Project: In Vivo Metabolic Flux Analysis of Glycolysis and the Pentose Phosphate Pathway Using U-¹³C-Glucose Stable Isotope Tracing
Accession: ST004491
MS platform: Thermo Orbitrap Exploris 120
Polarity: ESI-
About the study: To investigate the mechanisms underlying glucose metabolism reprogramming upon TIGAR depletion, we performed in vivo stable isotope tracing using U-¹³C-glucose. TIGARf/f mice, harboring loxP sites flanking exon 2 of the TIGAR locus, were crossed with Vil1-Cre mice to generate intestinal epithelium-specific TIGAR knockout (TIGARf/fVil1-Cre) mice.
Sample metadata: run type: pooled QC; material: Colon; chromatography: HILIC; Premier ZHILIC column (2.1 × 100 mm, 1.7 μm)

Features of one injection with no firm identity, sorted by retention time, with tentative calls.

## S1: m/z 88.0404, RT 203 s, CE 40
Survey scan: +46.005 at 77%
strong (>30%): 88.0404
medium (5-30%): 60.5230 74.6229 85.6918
Composition C3H6NO2-; not identified further. Possibly formed in the source.

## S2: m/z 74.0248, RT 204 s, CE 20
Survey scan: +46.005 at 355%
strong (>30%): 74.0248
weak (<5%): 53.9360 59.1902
Tentative composition C2H4NO2-. This scan alone may not settle the call.

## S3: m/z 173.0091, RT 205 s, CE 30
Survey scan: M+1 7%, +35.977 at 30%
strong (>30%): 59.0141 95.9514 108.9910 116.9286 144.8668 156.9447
Tentative composition C6H5O6-. This ion alone may not settle the call. Much of the strong signal is not assigned to this ion.

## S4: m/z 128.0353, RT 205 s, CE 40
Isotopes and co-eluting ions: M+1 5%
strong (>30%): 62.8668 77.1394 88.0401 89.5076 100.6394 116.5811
Composition C5H6NO3-; not identified further. This scan alone may not settle the call. Much of the strong signal is not assigned to this ion.

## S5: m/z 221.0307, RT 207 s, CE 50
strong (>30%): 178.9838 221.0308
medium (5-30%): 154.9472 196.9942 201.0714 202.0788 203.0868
Likely formula C6H8O6 ([M+HCOO]-, ion C7H9O8-). This ion alone may not settle the call.
Annotated peaks: 178.9838: C4H3O8-; 221.0308: C7H9O8- (precursor)

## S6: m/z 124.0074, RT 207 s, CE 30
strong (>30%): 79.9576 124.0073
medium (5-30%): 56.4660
Likely formula C2H7NO3S ([M-H]-, ion C2H6NO3S-). This scan alone may not settle the call.
Structure candidates for C2H7NO3S [M-H]-, most likely first: 43% Taurine, NCCS(=O)(=O)O; 5% N-hydroxyethanesulfonimidic acid, CCS(=O)(O)=NO; 4% dimethylsulfamic acid, CN(C)S(=O)(=O)O; 3% 1-aminoethanesulfonic acid, CC(N)S(=O)(=O)O; 45% not listed

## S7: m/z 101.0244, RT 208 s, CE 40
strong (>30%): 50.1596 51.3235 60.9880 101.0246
Composition C4H5O3-; not identified further. This scan alone may not settle the call.

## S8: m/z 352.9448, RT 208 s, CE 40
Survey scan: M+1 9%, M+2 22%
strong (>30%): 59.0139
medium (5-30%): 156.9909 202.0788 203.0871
Likely salt cluster ion: C6H12O10PK2-.

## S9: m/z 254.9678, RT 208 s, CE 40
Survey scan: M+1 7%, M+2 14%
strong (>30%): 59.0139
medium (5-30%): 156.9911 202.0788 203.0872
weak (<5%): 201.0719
Likely salt cluster ion: C4H9O8PK-.

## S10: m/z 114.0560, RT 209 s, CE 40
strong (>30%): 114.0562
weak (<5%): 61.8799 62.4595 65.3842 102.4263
Tentative composition C5H8NO2-. This scan alone may not settle the call.

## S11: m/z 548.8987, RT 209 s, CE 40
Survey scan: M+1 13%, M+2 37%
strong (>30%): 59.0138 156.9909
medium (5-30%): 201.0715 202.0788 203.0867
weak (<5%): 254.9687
Likely salt cluster ion: C6H8O14F6P2Na3-.

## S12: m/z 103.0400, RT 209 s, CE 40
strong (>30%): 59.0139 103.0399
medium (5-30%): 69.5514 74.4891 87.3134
Composition C4H7O3-; not identified further. This scan alone may not settle the call.
Annotated peaks: 59.0139: C2H3O2-; 103.0399: C4H7O3- (precursor)

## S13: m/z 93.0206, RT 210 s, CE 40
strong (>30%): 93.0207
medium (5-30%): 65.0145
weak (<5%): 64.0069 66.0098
Likely formula C3H2N4 ([M-H]-, ion C3HN4-).

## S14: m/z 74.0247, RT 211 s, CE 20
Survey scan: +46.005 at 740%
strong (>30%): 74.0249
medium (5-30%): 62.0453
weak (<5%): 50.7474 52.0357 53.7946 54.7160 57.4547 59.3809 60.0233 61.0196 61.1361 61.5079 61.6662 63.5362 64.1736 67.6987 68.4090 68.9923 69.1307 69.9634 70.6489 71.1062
Tentative composition C2H4NO2-.

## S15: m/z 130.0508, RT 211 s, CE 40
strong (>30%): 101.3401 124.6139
Composition C5H8NO3-; not identified further. This scan alone may not settle the call. The spectrum may be mixed.

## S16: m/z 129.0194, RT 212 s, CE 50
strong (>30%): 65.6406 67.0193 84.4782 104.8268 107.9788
Composition C5H5O4-; not identified further. This scan alone may not settle the call. Much of the strong signal is not assigned to this ion.
